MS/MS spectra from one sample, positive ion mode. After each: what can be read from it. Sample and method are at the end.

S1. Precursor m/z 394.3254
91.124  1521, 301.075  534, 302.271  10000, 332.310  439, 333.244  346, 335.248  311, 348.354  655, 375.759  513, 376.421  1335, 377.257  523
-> Ion formula C25H45ClN+; adduct and structure open. This scan alone may not settle the call. Elutes at 9.3 min.

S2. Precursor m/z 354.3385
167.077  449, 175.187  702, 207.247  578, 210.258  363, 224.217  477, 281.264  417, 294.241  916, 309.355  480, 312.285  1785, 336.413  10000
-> Tentative composition C22H44NO2+. Much of the strong signal is not assigned to this ion. Elutes at 9.5 min.

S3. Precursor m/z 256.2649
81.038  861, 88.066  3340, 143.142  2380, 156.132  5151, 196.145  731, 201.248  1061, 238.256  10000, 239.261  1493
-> Precursor loses H2O to 238.256. Tentative composition C16H34NO+. This scan alone may not settle the call. Elutes at 9.4 min.

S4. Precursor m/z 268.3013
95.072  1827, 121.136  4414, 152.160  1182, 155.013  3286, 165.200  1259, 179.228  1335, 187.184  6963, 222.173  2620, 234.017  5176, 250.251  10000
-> Tentative composition C18H38N+. Much of the strong signal is not assigned to this ion. Elutes at 9.4 min.

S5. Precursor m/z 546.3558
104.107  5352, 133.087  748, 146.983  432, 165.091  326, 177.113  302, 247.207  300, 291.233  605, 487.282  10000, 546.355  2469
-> Precursor loses C3H9N to 487.282. Main product ions: 487.282 C23H45NaO7P+, 291.233 C19H31O2+, 104.107 C5H14NO+. Probably LPC 18:0, C26H54NO7P, as [M+Na]+. Estimated probability 0.70. Elutes at 9.3 min.

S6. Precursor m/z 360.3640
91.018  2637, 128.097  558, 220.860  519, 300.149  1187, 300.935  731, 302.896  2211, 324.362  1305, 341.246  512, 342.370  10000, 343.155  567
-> Tentative composition C25H46N+. This scan alone may not settle the call. Much of the strong signal is not assigned to this ion. Elutes at 9.6 min.

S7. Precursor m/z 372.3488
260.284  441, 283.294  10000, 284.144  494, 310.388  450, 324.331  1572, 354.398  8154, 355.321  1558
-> Precursor loses NH3 to 355.321. Tentative composition C22H46NO3+. Much of the strong signal is not assigned to this ion. Elutes at 9.1 min.

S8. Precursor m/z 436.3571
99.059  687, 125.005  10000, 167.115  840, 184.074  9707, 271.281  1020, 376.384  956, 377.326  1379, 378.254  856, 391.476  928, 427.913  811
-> Tentative composition C23H51NO4P+. Elutes at 9.5 min.

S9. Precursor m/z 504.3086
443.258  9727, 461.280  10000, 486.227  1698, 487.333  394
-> Tentative composition C23H48NNaO7P+. This scan alone may not settle the call. Much of the strong signal is not assigned to this ion. Elutes at 9.6 min.

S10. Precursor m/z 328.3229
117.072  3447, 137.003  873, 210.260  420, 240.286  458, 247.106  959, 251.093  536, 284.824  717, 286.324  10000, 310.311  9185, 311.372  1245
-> Tentative composition C20H42NO2+. Elutes at 9.5 min.

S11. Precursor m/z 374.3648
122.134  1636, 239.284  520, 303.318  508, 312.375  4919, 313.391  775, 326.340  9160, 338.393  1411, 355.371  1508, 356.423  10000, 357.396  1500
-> Tentative composition C22H48NO3+. This scan alone may not settle the call. Much of the strong signal is not assigned to this ion. Elutes at 9.5 min.

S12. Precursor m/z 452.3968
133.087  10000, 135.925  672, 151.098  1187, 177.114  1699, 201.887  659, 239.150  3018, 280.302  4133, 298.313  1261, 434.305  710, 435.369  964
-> [M+NH4]+ of C24H50O6; probably CCCCCCCCCCCCCCOCCOCCOCCOCCOCCO or a near isomer. Likely class: Organooxygen compounds. Estimated probability 0.70. Elutes at 9.3 min.
Candidates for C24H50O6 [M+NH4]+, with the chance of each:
- CCCCCCCCCCCCCCOCCOCCOCCOCCOCCO, p=0.70
- something else, p=0.30

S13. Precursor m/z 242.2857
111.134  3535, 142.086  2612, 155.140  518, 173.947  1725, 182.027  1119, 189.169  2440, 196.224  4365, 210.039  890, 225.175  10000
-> Tentative composition C16H36N+. Much of the strong signal is not assigned to this ion. Elutes at 9.4 min.

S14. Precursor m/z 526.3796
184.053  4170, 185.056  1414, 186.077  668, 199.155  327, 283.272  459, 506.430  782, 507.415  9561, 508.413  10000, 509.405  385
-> Ion formula C26H55NO7P+; adduct and structure open. What was isolated is the M+2 isotope of that ion. Elutes at 9.4 min.

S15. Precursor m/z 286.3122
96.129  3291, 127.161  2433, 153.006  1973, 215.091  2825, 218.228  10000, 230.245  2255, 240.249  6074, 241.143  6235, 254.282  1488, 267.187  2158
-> Tentative composition C18H40NO+. This scan alone may not settle the call. Much of the strong signal is not assigned to this ion. Elutes at 9.2 min.

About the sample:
Organism: Homo sapiens
Instrument: LTQ Orbitrap Velos
Preparation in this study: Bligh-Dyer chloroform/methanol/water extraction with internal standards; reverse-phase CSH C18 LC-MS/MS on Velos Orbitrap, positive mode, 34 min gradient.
Sample: material: cells; treatment: viral protein ORF3a plasmid; strain: HEK293T; time: 48 h
Project: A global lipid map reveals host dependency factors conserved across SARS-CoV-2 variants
